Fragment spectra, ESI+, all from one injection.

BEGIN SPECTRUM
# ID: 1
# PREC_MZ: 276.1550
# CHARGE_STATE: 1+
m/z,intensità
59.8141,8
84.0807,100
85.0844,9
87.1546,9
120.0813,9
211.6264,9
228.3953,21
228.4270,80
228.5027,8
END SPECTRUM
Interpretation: Tentative composition C11H22N3O5+. A better scan would help confirm this. Much of the strong signal is not assigned to this ion. Observed at 16.4 min. Energy setting: 50.

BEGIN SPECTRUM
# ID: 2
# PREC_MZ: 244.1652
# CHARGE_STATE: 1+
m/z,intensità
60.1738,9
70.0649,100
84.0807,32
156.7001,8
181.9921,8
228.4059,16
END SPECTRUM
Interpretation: Tentative composition C11H22N3O3+. Class: Carboxylic acids and derivatives. Confidence 0.83. Observed at 16.4 min. Energy setting: 50.
Peak formulas, by exact mass: 70.0649 C4H8N+ | 84.0807 C5H10N+
Possible structures for C11H21N3O3 [M+H]+ (probability): prolyllysine, NCCCCC(NC(=O)C1CCCN1)C(=O)O 20% | none of these 80%

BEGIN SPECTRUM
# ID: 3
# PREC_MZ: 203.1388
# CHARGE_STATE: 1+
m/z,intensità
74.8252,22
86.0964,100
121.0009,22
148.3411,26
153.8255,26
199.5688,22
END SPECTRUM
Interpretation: The ion is C9H19N2O3+. Much of the strong signal is not assigned to this ion. Observed at 16.4 min. Energy setting: 50.

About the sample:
Source: Escherichia coli
Instrument: Thermo Orbitrap Exploris 240
Sample: time: 4 h; treatment: untreated growth control; strain: clinical isolate; material: culture supernatant
Data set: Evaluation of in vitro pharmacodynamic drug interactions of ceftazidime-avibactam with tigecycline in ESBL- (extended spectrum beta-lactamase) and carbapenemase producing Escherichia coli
